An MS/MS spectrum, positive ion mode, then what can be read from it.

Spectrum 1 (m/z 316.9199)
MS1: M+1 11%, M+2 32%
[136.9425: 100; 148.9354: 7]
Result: Probably not a sample metabolite as such: salt cluster ion, C4H9O8PNaK2+. This scan alone may not settle the call. RT = 293 s

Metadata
Organism or sample type: Homo sapiens
Acquired on: ABI Sciex 6600 TripleTOF
Genotype: circLARP2 knockout
Strain: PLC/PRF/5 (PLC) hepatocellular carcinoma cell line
Material: Cultured cells
Sample: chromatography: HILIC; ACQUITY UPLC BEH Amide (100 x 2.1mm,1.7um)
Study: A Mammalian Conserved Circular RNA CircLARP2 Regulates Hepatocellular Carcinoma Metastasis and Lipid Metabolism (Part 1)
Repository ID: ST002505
